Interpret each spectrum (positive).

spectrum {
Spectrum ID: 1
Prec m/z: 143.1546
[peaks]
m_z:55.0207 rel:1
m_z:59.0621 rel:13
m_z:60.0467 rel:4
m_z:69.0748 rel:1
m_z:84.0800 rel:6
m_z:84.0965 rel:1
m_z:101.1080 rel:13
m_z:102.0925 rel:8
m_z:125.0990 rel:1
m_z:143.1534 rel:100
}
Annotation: Ion C8H19N2+, likely [M+H]+ of C8H18N2; structure open. RT 3.1 min.

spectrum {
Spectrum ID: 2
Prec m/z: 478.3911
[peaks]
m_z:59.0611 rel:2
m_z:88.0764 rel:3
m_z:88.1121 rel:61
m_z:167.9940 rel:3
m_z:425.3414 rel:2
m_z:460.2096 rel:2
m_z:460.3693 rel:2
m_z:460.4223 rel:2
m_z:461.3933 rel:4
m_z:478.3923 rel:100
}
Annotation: Composition C29H52NO4+; not identified further. A better scan would help confirm this. Confidence 0.95. RT 3.1 min.
Assigned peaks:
  88.0764 C4H10NO+
  88.1121 C5H14N+
  478.3923 C29H52NO4+ (precursor)

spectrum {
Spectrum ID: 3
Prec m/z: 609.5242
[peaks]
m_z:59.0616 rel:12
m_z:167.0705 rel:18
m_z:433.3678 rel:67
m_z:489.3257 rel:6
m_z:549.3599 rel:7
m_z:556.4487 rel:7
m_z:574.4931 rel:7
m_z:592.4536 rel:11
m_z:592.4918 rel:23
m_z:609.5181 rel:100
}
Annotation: Mass differences fit NH3 to 592.4918. Fragments with one fitting formula: 59.0616 C2H7N2+. No formula scored well. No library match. RT 3.1 min.

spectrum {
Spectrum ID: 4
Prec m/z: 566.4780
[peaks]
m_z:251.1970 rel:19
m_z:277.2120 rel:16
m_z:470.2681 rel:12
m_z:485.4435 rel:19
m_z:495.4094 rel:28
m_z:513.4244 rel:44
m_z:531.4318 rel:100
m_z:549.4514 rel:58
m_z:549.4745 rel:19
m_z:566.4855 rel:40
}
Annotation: Best ion formula, uncertain: C34H64NO5+. RT 3.2 min.

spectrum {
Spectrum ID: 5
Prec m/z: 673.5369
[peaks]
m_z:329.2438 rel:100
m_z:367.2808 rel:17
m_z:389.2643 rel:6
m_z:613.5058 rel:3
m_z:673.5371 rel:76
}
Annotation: Formula candidates: C37H73N2O8+ (90% of fragment height). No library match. RT 3.2 min.

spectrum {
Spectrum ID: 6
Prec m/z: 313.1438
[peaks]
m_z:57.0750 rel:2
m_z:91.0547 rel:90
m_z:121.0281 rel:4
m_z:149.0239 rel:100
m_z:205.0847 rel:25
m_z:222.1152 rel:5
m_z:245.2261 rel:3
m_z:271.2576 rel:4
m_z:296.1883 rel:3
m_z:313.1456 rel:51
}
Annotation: Likely Benzyl butyl phthalate, CCCCOC(=O)c1ccccc1C(=O)OCc1ccccc1 or a close isomer (C19H20O4, [M+H]+). Class: Benzene and substituted derivatives. Confidence 0.81. RT 3.2 min.
Possible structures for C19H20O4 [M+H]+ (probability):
  Benzyl butyl phthalate, CCCCOC(=O)c1ccccc1C(=O)OCc1ccccc1 (0.45)
  none of these (0.55)
Assigned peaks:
  91.0547 C7H7+
  149.0239 C8H5O3+
  205.0847 C12H13O3+
  313.1456 C19H21O4+ (precursor)

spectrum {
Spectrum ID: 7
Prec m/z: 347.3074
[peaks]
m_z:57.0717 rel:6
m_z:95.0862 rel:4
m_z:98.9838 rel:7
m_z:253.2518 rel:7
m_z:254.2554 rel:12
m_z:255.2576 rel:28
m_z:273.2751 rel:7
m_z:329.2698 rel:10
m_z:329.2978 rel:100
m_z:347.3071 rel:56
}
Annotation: Best ion formula, uncertain: C20H41O4+. The selected precursor is its M+2 isotope peak. RT 3.2 min.

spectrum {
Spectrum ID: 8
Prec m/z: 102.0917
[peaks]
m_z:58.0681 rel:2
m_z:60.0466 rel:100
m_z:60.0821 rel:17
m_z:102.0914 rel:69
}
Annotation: Best ion formula, uncertain: C5H12NO+. RT 3.4 min.

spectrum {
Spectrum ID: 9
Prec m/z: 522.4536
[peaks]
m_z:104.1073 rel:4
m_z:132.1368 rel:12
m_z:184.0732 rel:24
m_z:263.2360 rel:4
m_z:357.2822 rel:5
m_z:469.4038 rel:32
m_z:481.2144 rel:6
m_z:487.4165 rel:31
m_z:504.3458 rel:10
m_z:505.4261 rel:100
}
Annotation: Best ion formula, uncertain: C32H60NO4+. A better scan would help confirm this. Confidence 0.69. RT 3.4 min.
Assigned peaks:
  263.2360 C18H31O+
  469.4038 C32H53O2+ (loss of 2 H2O + NH3)
  487.4165 C32H55O3+ (loss of H2O + NH3)
  505.4261 C32H57O4+ (loss of NH3)

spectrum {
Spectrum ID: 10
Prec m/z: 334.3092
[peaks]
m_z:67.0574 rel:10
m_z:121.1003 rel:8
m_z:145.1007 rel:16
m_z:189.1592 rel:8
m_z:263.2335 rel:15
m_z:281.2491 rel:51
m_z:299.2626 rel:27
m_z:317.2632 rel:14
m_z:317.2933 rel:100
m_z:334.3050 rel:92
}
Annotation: No formula scored well. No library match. RT 3.5 min.

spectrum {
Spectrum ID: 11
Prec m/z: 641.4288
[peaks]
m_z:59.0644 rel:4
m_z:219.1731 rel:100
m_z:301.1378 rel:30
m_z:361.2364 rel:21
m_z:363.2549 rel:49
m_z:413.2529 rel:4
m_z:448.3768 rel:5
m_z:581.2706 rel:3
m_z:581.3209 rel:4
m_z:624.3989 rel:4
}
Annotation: Formula candidates: C36H57N4O6+ (87% of fragment height). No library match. RT 3.5 min.

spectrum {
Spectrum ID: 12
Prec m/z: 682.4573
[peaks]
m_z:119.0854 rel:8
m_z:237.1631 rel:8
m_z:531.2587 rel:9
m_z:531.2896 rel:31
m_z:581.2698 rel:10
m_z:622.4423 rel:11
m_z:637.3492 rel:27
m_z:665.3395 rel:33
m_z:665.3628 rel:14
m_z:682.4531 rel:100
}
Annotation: Fragments with one fitting formula: 119.0854 C9H11+. No formula scored well. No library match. RT 3.5 min.

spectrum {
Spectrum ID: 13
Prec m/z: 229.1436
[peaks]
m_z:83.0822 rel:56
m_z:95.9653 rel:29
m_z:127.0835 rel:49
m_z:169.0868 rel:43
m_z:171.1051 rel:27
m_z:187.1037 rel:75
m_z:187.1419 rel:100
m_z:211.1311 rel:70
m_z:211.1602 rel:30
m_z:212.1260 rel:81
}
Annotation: Best ion formula, uncertain: C12H21O4+. The call may need more than this one scan. RT 3.5 min.

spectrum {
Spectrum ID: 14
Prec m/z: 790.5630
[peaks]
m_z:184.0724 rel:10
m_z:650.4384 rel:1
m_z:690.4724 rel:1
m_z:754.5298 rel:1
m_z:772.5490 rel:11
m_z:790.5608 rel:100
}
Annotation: Best ion formula, uncertain: C42H81NO10P+. Class: Glycerophospholipids. Confidence 0.90. RT 3.7 min.
Assigned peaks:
  184.0724 C5H15NO4P+
  650.4384 C33H65NO9P+
  690.4724 C36H69NO9P+
  772.5490 C42H79NO9P+ (loss of H2O)
  790.5608 C42H81NO10P+ (precursor)

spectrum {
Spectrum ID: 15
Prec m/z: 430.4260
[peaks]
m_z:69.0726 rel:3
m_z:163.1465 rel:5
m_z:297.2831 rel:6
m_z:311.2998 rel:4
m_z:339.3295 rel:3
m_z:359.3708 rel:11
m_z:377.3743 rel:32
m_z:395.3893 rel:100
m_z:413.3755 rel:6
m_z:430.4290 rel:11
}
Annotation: Mass differences fit H2O + NH3 to 395.3893. Formula candidates: C26H56NO3+ (38% of fragment height). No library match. RT 3.7 min.

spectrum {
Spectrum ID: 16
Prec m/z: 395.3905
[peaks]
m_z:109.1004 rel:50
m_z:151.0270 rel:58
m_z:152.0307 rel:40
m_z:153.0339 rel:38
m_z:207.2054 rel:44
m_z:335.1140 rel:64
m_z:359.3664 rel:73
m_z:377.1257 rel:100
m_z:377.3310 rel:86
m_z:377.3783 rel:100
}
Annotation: Mass differences fit H2O to 377.3783, 2 H2O to 359.3664. No formula scored well. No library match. RT 3.8 min.

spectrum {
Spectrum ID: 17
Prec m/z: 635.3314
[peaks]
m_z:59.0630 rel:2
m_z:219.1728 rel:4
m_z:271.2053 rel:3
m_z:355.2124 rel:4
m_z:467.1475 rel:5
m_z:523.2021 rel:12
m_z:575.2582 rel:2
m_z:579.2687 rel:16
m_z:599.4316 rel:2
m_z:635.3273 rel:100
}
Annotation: Mass differences fit C4H8 to 579.2687. No formula scored well. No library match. RT 3.8 min.

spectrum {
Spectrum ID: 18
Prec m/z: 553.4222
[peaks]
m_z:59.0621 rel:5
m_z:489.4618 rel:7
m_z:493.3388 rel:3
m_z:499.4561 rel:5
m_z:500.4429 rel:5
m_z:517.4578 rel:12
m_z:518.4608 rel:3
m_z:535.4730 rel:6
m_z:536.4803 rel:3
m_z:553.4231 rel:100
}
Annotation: Best ion formula, uncertain: C31H57N2O6+. Another ion of the same compound would help confirm this. RT 3.9 min.

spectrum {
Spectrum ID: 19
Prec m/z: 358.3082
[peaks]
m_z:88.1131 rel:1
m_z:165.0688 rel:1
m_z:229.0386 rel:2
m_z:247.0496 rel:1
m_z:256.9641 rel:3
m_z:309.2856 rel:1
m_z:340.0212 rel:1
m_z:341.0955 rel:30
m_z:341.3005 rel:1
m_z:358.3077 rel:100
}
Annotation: Composition C22H41NNaO+; not identified further. Another ion of the same compound would help confirm this. RT 3.9 min.

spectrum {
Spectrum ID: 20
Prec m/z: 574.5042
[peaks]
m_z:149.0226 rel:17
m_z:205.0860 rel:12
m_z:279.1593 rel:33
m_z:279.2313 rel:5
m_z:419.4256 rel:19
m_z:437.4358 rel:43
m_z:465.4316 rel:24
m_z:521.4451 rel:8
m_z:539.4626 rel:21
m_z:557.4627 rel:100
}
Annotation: Mass differences fit H2O + NH3 to 539.4626. Formula candidates: C33H68NO6+ (86% of fragment height). If right, neutral C33H64O6, [M+NH4]+. If C33H68NO6+: main product ions: 539.4626 C33H63O5+, 465.4316 C30H57O3+, 437.4358 C29H57O2+, 279.2313 C18H31O2+. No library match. RT 4.1 min.

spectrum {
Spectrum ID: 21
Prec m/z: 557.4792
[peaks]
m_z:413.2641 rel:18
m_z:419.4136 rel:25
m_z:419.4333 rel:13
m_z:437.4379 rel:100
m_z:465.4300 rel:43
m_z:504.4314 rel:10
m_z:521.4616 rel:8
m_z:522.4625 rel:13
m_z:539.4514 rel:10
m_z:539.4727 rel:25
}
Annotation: Best ion formula, uncertain: C33H65O6+. Confidence 0.52. RT 4.2 min.
Assigned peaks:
  437.4379 C29H57O2+
  465.4300 C30H57O3+ (loss of C3H8O3)

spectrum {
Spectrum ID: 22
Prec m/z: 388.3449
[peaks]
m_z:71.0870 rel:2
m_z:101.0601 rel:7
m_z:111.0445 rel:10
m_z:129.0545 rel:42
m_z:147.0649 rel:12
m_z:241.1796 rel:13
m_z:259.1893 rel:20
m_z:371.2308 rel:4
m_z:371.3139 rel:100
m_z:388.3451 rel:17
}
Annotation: Likely Di(2-ethylhexyl) adipate, CCCCC(CC)COC(=O)CCCCC(=O)OCC(CC)CCCC (C22H42O4, [M+NH4]+). Class: Fatty Acyls. Confidence 0.85. RT 4.3 min.
Possible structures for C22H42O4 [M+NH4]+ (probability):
  Di(2-ethylhexyl) adipate, CCCCC(CC)COC(=O)CCCCC(=O)OCC(CC)CCCC (0.85)
  Dioctyl adipate, CCCCCCCCOC(=O)CCCCC(=O)OCCCCCCCC (0.07)
  none of these (0.08)
Assigned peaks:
  101.0601 C5H9O2+
  111.0445 C6H7O2+
  129.0545 C6H9O3+
  147.0649 C6H11O4+
  259.1893 C14H27O4+ (piece *OC(=O)CCCCC(=O)OCC(CC)CCCC)
  371.3139 C22H43O4+ (loss of NH3)
  388.3451 C22H46NO4+ (precursor)

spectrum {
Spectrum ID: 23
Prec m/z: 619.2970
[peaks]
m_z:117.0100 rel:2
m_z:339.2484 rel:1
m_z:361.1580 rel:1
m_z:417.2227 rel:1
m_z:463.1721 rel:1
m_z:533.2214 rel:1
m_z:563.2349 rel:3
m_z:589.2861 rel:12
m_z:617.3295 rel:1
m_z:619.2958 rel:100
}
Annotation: Mass differences fit CH2O to 589.2861, C4H8 to 563.2349. No formula scored well. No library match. RT 4.3 min.

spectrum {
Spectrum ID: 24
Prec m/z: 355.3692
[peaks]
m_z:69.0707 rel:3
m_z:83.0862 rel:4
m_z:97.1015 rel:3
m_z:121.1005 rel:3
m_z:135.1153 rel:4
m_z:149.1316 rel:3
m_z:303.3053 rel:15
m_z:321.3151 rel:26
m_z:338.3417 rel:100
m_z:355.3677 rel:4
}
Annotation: Best ion formula, uncertain: C22H47N2O+. Confidence 0.81. RT 4.5 min.
Assigned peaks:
  338.3417 C22H44NO+ (loss of NH3)
  355.3677 C22H47N2O+ (precursor)

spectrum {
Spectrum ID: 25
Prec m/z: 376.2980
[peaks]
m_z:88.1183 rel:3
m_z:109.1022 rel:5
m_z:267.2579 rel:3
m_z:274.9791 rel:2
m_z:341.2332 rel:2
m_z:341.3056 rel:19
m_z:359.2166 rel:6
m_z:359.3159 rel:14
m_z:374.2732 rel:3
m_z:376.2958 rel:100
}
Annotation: Best ion formula, uncertain: C22H43KNO+. Another ion of the same compound would help confirm this. RT 4.6 min.

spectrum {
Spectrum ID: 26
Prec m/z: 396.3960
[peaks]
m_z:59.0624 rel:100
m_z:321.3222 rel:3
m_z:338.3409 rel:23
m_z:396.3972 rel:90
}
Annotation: Best ion formula, uncertain: C24H50N3O+. Another ion of the same compound would help confirm this. RT 4.6 min.

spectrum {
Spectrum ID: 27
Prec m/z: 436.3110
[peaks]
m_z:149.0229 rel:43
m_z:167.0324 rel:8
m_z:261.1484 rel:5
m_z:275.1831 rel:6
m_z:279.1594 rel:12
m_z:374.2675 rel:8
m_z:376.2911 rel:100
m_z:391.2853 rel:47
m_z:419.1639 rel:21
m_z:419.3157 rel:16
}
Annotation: Mass differences fit CH3NO to 391.2853, C2H4O2 to 376.2911. Formula candidates: C22H46NO5S+ (65% of fragment height). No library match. RT 4.6 min.

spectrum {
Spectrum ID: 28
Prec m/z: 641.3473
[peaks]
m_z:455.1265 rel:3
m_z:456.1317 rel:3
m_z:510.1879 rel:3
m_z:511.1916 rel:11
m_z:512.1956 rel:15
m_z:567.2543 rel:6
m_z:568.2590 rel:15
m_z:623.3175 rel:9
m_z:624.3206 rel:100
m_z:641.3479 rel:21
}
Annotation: Mass differences fit NH3 to 624.3206. Formula candidates: C41H45N4O3+ (93% of fragment height). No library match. RT 4.8 min.

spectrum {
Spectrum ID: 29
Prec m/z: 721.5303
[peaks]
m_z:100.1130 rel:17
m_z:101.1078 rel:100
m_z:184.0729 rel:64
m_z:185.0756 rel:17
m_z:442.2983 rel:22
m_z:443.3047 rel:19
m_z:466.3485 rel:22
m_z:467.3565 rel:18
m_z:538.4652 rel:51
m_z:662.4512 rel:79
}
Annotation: Mass differences fit C3H9N to 662.4512. Fragments with one fitting formula: 101.1078 C5H13N2+, 100.1130 C6H14N+. No formula scored well. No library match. RT 4.9 min.

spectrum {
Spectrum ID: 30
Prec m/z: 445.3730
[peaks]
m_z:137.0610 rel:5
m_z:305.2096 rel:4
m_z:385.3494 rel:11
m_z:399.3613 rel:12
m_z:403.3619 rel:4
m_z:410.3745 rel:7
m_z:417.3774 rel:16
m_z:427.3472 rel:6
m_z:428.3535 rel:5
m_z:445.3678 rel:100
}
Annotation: Mass differences fit CO to 417.3774, C2H2O to 403.3619, C2H4O2 to 385.3494. No formula scored well. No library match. RT 5.0 min.

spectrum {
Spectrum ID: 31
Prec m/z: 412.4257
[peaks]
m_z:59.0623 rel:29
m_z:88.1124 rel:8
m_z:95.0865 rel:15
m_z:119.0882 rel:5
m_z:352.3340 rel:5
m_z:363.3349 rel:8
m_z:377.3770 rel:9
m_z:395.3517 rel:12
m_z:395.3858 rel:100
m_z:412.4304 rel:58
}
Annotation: Fragments with one fitting formula: 95.0865 C7H11+, 88.1124 C5H14N+. No formula scored well. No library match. RT 5.1 min.

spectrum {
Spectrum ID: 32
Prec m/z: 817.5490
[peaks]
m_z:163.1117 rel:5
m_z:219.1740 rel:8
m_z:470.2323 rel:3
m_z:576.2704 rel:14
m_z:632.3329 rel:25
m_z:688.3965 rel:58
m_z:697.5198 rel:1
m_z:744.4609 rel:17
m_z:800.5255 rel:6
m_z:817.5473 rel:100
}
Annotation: Best ion formula, uncertain: C48H73N4O7+. A better scan would help confirm this. Confidence 0.62. RT 5.1 min.
Assigned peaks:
  163.1117 C11H15O+
  219.1740 C15H23O+
  576.2704 C32H38N3O7+
  632.3329 C36H46N3O7+
  688.3965 C40H54N3O7+
  744.4609 C44H62N3O7+ (loss of C4H11N)
  800.5255 C48H70N3O7+ (loss of NH3)
  817.5473 C48H73N4O7+ (precursor)

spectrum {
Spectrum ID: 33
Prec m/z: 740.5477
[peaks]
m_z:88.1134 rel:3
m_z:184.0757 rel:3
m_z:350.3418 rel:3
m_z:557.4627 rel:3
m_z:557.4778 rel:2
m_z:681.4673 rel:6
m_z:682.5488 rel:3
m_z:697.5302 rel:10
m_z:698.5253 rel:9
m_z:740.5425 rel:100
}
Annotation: Mass differences fit C3H9N to 681.4673. Fragments with one fitting formula: 88.1134 C5H14N+. No formula scored well. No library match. RT 5.2 min.

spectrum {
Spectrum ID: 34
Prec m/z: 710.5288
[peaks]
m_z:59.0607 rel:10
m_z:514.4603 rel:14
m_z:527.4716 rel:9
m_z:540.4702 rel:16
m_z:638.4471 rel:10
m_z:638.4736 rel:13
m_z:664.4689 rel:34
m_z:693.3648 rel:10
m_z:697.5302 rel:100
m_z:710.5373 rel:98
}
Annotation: Fragments with one fitting formula: 59.0607 C2H7N2+. No formula scored well. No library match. RT 5.4 min.

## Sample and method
Species: Homo sapiens
This injection: clinical group: fatty liver disease (NAFLD); treatment: subcutaneous leptin; time: baseline; material: serum; method: positive mode QTOF
Study: Metabolomics Workbench ST000677 - GNPS - Nonalcoholic steatohepatitis (NASH) changes with S.Q. Leptin administrations
